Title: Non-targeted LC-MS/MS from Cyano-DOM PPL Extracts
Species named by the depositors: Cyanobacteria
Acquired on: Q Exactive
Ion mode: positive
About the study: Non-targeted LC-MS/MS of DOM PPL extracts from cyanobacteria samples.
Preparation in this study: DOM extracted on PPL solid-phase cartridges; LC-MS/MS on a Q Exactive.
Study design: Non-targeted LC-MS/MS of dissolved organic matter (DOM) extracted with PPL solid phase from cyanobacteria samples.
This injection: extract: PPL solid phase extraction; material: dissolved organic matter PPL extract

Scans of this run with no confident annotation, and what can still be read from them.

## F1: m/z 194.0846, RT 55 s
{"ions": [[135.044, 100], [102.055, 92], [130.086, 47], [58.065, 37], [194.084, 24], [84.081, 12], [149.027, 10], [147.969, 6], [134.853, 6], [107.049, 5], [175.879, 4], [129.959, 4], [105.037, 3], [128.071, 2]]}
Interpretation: Precursor loses C2H7N to 149.027. Ion C7H16NO3S+, likely [M+H]+ of C7H15NO3S; structure open. (p = 0.93).
Possible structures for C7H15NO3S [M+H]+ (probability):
CCNC(CCS(C)=O)C(=O)O (in silico) 0.19
not listed 0.81

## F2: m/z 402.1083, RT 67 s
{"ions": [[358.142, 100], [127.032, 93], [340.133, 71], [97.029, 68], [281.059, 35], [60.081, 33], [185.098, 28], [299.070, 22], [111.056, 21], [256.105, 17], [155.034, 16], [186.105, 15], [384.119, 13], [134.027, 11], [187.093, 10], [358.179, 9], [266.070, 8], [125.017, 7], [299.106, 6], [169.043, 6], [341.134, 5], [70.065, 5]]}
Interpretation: By mass alone: 111.056 C5H7N2O+, 97.029 C5H5O2+, 60.081 C3H10N+. No confident formula. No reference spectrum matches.

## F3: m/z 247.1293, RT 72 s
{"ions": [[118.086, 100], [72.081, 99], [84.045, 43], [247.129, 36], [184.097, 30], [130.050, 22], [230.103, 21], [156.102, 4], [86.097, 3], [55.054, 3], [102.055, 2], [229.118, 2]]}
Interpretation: Precursor loses NH3 to 230.103, C5H7NO3 to 118.086. Likely gamma-glutamylvaline, CC(C)C(NC(=O)CCC(N)C(=O)O)C(=O)O (C10H18N2O5, [M+H]+). Class: Carboxylic acids and derivatives. (p = 0.71).
Possible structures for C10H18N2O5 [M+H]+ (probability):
gamma-glutamylvaline, CC(C)C(NC(=O)CCC(N)C(=O)O)C(=O)O 0.71
2-amino-5-[[(1S)-1-carboxybutyl]amino]-5-oxopentanoic acid, CCCC(NC(=O)CCC(N)C(=O)O)C(=O)O 0.04
not listed 0.25

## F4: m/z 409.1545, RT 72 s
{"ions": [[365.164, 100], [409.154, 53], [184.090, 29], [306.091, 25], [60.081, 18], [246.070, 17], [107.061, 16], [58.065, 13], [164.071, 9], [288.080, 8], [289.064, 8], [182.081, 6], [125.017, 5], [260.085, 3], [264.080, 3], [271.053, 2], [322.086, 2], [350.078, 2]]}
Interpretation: Precursor loses CO2 to 365.164. By mass alone: 107.061 C6H7N2+, 60.081 C3H10N+, 58.065 C3H8N+. Tentative formulas, best first: C18H25N4O5S+ 0.49. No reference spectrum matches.

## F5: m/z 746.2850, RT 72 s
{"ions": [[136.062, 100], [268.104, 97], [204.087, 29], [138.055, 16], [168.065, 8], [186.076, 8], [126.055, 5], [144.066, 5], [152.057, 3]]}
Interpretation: By mass alone: 138.055 C7H8NO2+, 136.062 C5H6N5+, 126.055 C6H8NO2+. Possible markers: 136.062 (protonated adenine). No confident formula. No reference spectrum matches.

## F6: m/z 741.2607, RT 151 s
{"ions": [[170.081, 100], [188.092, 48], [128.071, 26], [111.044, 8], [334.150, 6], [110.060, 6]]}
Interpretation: By mass alone: 170.081 C8H12NO3+, 128.071 C6H10NO2+, 111.044 C6H7O2+. Tentative formulas, best first: C26H49N2O20S+ 0.45; C22H49N2O25+ 0.44; C29H45N2O20+ 0.09. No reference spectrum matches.

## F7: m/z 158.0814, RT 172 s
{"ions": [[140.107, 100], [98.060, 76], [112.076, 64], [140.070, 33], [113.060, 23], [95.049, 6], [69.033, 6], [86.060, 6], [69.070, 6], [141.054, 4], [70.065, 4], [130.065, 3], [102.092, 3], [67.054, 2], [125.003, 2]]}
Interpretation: Precursor loses H2O to 140.070, CH3NO to 113.060, CH2O2 to 112.076, C2H4O2 to 98.060. Ion formula C7H12NO3+; adduct and structure open. (p = 1.00)

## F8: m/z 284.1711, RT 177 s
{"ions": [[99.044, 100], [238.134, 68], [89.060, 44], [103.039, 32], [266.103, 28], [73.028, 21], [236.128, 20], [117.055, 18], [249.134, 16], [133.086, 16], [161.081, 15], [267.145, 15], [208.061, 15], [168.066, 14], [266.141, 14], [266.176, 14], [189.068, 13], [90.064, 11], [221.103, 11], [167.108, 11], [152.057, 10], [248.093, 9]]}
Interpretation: Precursor loses NH3 to 267.145, H2O + NH3 to 249.134. Ion C11H26NO7+, likely [M+NH4]+ of C11H22O7; structure open. This scan alone may not settle the call. (p = 0.89).
Possible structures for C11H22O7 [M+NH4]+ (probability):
O=COCCOCCOCCOCCOCCO (in silico) 0.08
COC(=O)COCCOCCOCCOCCO 0.03
not listed 0.89
